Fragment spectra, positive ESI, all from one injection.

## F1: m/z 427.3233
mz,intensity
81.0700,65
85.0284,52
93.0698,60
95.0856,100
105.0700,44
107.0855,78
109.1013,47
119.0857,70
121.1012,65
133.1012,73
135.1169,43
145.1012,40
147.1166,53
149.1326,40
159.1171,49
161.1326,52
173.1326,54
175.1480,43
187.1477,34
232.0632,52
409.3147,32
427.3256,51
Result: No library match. No confident formula. Mass differences fit H2O to 409.3147. Small ions: 173.1326 C13H17+, 161.1326 C12H17+, 159.1171 C12H15+, 149.1326 C11H17+, 147.1166 C11H15+, 145.1012 C11H13+, 135.1169 C10H15+, 119.0857 C9H11+, 109.1013 C8H13+, 107.0855 C8H11+, 105.0700 C8H9+, 95.0856 C7H11+, 93.0698 C7H9+, 85.0284 C4H5O2+, 81.0700 C6H9+. Retention 206 s.

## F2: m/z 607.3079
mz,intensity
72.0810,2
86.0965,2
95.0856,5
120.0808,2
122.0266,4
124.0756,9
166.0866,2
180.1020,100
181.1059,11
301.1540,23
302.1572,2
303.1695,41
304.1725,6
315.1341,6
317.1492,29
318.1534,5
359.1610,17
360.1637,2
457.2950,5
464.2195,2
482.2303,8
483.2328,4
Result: Ion C33H43N4O7+, likely [M+H]+ of C33H42N4O7; structure open. (p = 0.85). Retention 207 s.
Peak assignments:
  95.0856 C7H11+
  124.0756 C7H10NO+
  180.1020 C10H14NO2+
  301.1540 C17H21N2O3+
  303.1695 C17H23N2O3+
  315.1341 C17H19N2O4+
  317.1492 C17H21N2O4+
  359.1610 C19H23N2O5+

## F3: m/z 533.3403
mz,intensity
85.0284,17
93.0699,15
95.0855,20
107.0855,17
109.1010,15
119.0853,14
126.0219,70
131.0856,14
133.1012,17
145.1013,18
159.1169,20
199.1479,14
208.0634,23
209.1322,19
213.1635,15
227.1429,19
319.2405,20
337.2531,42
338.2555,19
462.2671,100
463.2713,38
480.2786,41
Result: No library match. No confident formula. Small ions: 159.1169 C12H15+, 145.1013 C11H13+, 131.0856 C10H11+, 119.0853 C9H11+, 109.1010 C8H13+, 107.0855 C8H11+, 95.0855 C7H11+, 93.0699 C7H9+, 85.0284 C4H5O2+. Retention 207 s.

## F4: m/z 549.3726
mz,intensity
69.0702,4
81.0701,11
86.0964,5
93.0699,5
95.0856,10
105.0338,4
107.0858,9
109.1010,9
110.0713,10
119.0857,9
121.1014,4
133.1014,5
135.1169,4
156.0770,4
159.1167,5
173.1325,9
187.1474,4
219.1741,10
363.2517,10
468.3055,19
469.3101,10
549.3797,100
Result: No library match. No confident formula. Small ions: 173.1325 C13H17+, 159.1167 C12H15+, 135.1169 C10H15+, 119.0857 C9H11+, 109.1010 C8H13+, 107.0858 C8H11+, 95.0856 C7H11+, 93.0699 C7H9+, 86.0964 C5H12N+, 81.0701 C6H9+, 69.0702 C5H9+. Possible markers: 86.0964 (leucine or isoleucine immonium). Retention 207 s.

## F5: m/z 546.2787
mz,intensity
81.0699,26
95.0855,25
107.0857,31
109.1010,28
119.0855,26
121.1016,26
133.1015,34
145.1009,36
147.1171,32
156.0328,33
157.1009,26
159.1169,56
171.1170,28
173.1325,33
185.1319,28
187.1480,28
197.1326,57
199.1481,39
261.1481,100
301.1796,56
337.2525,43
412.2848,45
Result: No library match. No confident formula. Small ions: 173.1325 C13H17+, 171.1170 C13H15+, 159.1169 C12H15+, 157.1009 C12H13+, 147.1171 C11H15+, 145.1009 C11H13+, 119.0855 C9H11+, 109.1010 C8H13+, 107.0857 C8H11+, 95.0855 C7H11+, 81.0699 C6H9+. Retention 207 s.

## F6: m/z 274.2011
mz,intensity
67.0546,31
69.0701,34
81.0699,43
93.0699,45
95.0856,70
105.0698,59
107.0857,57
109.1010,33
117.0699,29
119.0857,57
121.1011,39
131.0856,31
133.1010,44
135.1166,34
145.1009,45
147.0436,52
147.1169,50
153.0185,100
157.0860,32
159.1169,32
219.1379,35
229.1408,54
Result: Ion formula probably C14H28NO4+. (p = 0.50). Retention 208 s.
Peak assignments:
  67.0546 C5H7+
  69.0701 C5H9+
  81.0699 C6H9+
  93.0699 C7H9+
  95.0856 C7H11+
  105.0698 C8H9+
  107.0857 C8H11+
  109.1010 C8H13+
  117.0699 C9H9+
  119.0857 C9H11+
  131.0856 C10H11+
  135.1166 C10H15+
  145.1009 C11H13+
  147.1169 C11H15+
  157.0860 C8H13O3+
  159.1169 C12H15+

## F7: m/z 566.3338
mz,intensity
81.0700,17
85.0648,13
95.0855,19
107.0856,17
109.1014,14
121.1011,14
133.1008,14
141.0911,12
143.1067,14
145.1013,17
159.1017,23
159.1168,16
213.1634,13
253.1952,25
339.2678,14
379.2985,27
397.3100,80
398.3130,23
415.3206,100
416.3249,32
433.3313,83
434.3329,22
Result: Ion formula probably C27H52NO9S+. Retention 208 s.

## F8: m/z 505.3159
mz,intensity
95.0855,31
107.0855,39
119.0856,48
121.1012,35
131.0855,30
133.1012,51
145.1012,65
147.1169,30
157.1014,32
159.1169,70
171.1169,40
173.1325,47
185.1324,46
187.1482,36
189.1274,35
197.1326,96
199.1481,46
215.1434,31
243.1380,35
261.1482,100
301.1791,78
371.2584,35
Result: Ion C29H45O7+, likely [M+H]+ of C29H44O7; structure open. (p = 0.71). Retention 208 s.
Peak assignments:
  95.0855 C7H11+
  107.0855 C8H11+
  119.0856 C9H11+
  131.0855 C10H11+
  145.1012 C11H13+
  147.1169 C11H15+
  157.1014 C12H13+
  159.1169 C12H15+
  171.1169 C13H15+
  173.1325 C13H17+
  185.1324 C14H17+
  187.1482 C14H19+
  189.1274 C13H17O+
  197.1326 C15H17+
  199.1481 C15H19+
  215.1434 C15H19O+
  243.1380 C16H19O2+
  261.1482 C16H21O3+
  301.1791 C19H25O3+
  371.2584 C24H35O3+
Ranked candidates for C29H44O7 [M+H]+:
  0.05 COC(=O)CCC(C)C1CCC2C3C(OC(C)=O)CC4CC(OC(C)=O)CCC4(C)C3CC(=O)C12C
  0.04 COC(=O)CCC(C)C1CCC2C3C(OC(C)=O)CC4C(OC(C)=O)C(=O)CCC4(C)C3CCC12C
  0.04 COC(=O)CCC(C)C1CCC2C3CCC4CC(OC(C)=O)CCC4(C)C3C(=O)C(OC(C)=O)C12C
  0.87 something else

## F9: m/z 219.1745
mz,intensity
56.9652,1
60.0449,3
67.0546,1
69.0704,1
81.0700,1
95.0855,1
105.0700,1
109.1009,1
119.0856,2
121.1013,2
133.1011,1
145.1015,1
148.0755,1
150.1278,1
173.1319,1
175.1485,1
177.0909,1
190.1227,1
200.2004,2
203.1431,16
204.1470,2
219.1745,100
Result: Ion C15H23O+, likely [M+H]+ of C15H22O; structure open. (p = 0.87). Retention 209 s.
Peak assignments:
  81.0700 C6H9+
  95.0855 C7H11+
  105.0700 C8H9+
  119.0856 C9H11+
  203.1431 C14H19O+
  219.1745 precursor
Ranked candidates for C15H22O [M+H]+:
  0.26 3,5-Di-tert-butylbenzaldehyde, CC(C)(C)c1cc(C=O)cc(C(C)(C)C)c1
  0.74 something else

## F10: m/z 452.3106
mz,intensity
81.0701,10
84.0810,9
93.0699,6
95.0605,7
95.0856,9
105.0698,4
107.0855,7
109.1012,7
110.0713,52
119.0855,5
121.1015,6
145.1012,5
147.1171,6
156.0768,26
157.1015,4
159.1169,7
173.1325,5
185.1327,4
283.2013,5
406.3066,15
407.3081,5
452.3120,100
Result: Ion C24H42N3O5+, likely [M+H]+ of C24H41N3O5; structure open. This scan alone may not settle the call. (p = 0.90). Retention 210 s.
Peak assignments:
  81.0701 C6H9+
  84.0810 C5H10N+
  93.0699 C7H9+
  95.0605 C5H7N2+
  95.0856 C7H11+
  105.0698 C8H9+
  107.0855 C8H11+
  109.1012 C8H13+
  110.0713 C5H8N3+
  119.0855 C9H11+
  145.1012 C11H13+
  147.1171 C11H15+
  156.0768 C6H10N3O2+
  157.1015 C12H13+
  159.1169 C12H15+
  173.1325 C13H17+
  185.1327 C14H17+
  283.2013 C15H27N2O3+
  406.3066 C23H40N3O3+
  452.3120 precursor
Ranked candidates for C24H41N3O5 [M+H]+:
  0.12 O=C(O)CCCCCCCCCCCCCCCCC(=O)NC(Cc1cnc[nH]1)C(=O)O (in silico)
  0.07 O=C(CCCCCCCC1OC1CCCCCCCCO)NC(Cc1cnc[nH]1)C(=O)O (in silico)
  0.81 something else

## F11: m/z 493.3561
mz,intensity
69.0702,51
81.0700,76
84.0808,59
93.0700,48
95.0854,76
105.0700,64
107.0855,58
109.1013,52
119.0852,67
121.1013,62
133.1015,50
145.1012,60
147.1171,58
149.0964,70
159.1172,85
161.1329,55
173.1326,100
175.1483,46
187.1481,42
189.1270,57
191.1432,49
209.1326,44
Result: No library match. No confident formula. Small ions: 173.1326 C13H17+, 161.1329 C12H17+, 159.1172 C12H15+, 147.1171 C11H15+, 145.1012 C11H13+, 119.0852 C9H11+, 109.1013 C8H13+, 107.0855 C8H11+, 105.0700 C8H9+, 95.0854 C7H11+, 93.0700 C7H9+, 84.0808 C5H10N+, 81.0700 C6H9+, 69.0702 C5H9+. Possible markers: 84.0808 (lysine or pipecolate immonium). Retention 210 s.

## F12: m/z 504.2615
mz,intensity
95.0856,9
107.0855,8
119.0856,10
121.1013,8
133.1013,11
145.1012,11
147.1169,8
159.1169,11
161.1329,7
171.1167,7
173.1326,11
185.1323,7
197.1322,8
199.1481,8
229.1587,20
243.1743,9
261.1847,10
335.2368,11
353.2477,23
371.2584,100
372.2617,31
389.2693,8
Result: The ion is C24H42NO8S+. Retention 210 s.

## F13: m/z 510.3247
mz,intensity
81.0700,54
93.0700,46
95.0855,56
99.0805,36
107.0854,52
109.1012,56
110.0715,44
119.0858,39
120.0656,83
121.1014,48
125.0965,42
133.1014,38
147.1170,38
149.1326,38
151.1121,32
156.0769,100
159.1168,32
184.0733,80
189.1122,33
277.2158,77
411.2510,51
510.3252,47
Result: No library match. No confident formula. Small ions: 159.1168 C12H15+, 149.1326 C11H17+, 147.1170 C11H15+, 120.0656 C4H10NO3+, 119.0858 C9H11+, 109.1012 C8H13+, 107.0854 C8H11+, 95.0855 C7H11+, 93.0700 C7H9+, 81.0700 C6H9+. Retention 211 s.

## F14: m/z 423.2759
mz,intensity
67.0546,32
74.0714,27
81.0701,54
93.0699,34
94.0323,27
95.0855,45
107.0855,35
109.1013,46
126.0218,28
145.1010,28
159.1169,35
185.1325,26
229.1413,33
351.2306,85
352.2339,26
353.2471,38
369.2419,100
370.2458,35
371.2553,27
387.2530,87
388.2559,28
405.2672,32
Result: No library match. Formula candidates: C25H35N4O2+ 0.24. Mass differences fit H2O to 405.2672, 2 H2O to 387.2530. Small ions: 159.1169 C12H15+, 145.1010 C11H13+, 109.1013 C8H13+, 107.0855 C8H11+, 95.0855 C7H11+, 93.0699 C7H9+, 81.0701 C6H9+, 74.0714 C2H8N3+, 67.0546 C5H7+. Retention 211 s.

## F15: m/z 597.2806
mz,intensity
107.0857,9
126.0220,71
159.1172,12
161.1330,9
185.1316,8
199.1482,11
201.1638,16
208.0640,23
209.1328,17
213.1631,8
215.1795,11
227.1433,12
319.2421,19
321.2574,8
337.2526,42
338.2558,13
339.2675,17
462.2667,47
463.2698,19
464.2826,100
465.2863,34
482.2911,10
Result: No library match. No confident formula. Small ions: 161.1330 C12H17+, 159.1172 C12H15+, 107.0857 C8H11+. Retention 212 s.

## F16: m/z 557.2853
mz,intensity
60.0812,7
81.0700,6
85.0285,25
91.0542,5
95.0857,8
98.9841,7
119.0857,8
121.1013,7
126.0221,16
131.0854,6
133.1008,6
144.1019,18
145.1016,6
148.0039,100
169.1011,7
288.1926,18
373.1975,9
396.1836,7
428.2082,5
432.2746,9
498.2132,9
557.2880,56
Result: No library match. No confident formula. Small ions: 169.1011 C13H13+, 145.1016 C11H13+, 131.0854 C10H11+, 119.0857 C9H11+, 95.0857 C7H11+, 91.0542 C7H7+, 85.0285 C4H5O2+, 81.0700 C6H9+, 60.0812 C3H10N+. Possible markers: 85.0285 (the acylcarnitine marker). Retention 212 s.

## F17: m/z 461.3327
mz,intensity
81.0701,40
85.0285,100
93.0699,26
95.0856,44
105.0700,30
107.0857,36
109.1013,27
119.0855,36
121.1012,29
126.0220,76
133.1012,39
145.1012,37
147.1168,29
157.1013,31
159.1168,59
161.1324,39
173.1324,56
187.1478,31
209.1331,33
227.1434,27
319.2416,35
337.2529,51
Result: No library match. No confident formula. Small ions: 173.1324 C13H17+, 161.1324 C12H17+, 159.1168 C12H15+, 157.1013 C12H13+, 147.1168 C11H15+, 145.1012 C11H13+, 119.0855 C9H11+, 109.1013 C8H13+, 107.0857 C8H11+, 105.0700 C8H9+, 95.0856 C7H11+, 93.0699 C7H9+, 85.0285 C4H5O2+, 81.0701 C6H9+. Retention 213 s.

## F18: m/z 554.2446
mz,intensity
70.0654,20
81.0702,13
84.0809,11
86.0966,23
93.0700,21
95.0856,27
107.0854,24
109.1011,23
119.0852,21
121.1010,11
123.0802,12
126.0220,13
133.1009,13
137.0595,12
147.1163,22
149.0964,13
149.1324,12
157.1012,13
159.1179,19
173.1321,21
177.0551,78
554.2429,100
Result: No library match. No confident formula. Small ions: 173.1321 C13H17+, 159.1179 C12H15+, 157.1012 C12H13+, 149.1324 C11H17+, 147.1163 C11H15+, 119.0852 C9H11+, 109.1011 C8H13+, 107.0854 C8H11+, 95.0856 C7H11+, 93.0700 C7H9+, 86.0966 C5H12N+, 84.0809 C5H10N+, 81.0702 C6H9+, 70.0654 C4H8N+. Possible markers: 86.0966 (leucine or isoleucine immonium), 70.0654 (proline immonium). Retention 214 s.

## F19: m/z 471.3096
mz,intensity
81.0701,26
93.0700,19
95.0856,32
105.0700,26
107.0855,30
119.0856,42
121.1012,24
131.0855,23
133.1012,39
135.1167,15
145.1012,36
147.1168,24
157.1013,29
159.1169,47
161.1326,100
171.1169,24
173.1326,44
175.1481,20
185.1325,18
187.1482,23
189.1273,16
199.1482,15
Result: Ion C29H43O5+, likely [M+H]+ of C29H42O5; structure open. (p = 0.86). Retention 214 s.
Peak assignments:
  81.0701 C6H9+
  93.0700 C7H9+
  95.0856 C7H11+
  105.0700 C8H9+
  107.0855 C8H11+
  119.0856 C9H11+
  131.0855 C10H11+
  135.1167 C10H15+
  145.1012 C11H13+
  147.1168 C11H15+
  157.1013 C12H13+
  159.1169 C12H15+
  161.1326 C12H17+
  171.1169 C13H15+
  173.1326 C13H17+
  175.1481 C13H19+
  185.1325 C14H17+
  187.1482 C14H19+
  189.1273 C13H17O+
  199.1482 C15H19+

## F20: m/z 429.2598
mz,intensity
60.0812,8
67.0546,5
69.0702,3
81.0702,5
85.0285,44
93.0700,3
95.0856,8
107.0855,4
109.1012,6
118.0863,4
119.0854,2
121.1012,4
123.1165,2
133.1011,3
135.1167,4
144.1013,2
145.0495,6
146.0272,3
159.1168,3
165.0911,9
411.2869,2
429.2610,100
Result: Ion C24H38NaO5+, likely [M+Na]+ of C24H38O5; structure open. This scan alone may not settle the call. (p = 0.79). Retention 215 s.
Peak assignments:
  67.0546 C5H7+
  69.0702 C5H9+
  81.0702 C6H9+
  85.0285 C4H5O2+
  93.0700 C7H9+
  95.0856 C7H11+
  107.0855 C8H11+
  109.1012 C8H13+
  119.0854 C9H11+
  123.1165 C9H15+
  135.1167 C10H15+
  145.0495 C6H9O4+
  159.1168 C12H15+
  165.0911 C10H13O2+
  429.2610 precursor

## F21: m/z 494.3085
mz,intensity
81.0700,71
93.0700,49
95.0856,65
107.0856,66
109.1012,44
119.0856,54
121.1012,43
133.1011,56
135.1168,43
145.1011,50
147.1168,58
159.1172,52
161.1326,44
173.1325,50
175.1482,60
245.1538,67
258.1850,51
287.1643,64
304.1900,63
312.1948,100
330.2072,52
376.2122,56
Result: Ion formula probably C27H44NO7+. This scan alone may not settle the call. (p = 0.69). Retention 215 s.
Peak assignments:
  81.0700 C6H9+
  93.0700 C7H9+
  95.0856 C7H11+
  107.0856 C8H11+
  109.1012 C8H13+
  119.0856 C9H11+
  135.1168 C10H15+
  145.1011 C11H13+
  147.1168 C11H15+
  159.1172 C12H15+
  161.1326 C12H17+
  173.1325 C13H17+
  175.1482 C13H19+
  245.1538 C16H21O2+
  258.1850 C17H24NO+
  287.1643 C18H23O3+
  304.1900 C18H26NO3+
  312.1948 C17H28O5+•
  330.2072 C20H28NO3+
  376.2122 C21H30NO5+

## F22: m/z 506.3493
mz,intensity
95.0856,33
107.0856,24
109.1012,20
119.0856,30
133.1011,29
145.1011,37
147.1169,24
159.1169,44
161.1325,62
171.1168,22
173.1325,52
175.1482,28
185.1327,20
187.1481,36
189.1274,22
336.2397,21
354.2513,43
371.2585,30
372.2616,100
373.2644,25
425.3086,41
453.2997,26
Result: Ion formula probably C29H48NO6+. This scan alone may not settle the call. (p = 0.89). Retention 216 s.
Peak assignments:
  95.0856 C7H11+
  107.0856 C8H11+
  109.1012 C8H13+
  119.0856 C9H11+
  145.1011 C11H13+
  147.1169 C11H15+
  159.1169 C12H15+
  161.1325 C12H17+
  171.1168 C13H15+
  173.1325 C13H17+
  175.1482 C13H19+
  185.1327 C14H17+
  187.1481 C14H19+
  189.1274 C13H17O+
  336.2397 C16H34NO6+
  371.2585 C24H35O3+
  453.2997 C29H41O4+

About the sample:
Species: Mus musculus
Instrument: Q Exactive
Study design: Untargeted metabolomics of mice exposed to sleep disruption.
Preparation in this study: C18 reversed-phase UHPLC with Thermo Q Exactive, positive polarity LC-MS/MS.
Sample: treatment: sleep disruption (group not specified); strain: C57BL/6N; method: C18 reversed-phase UHPLC, positive mode, Q Exactive
Title: ONR MouseStudy
MassIVE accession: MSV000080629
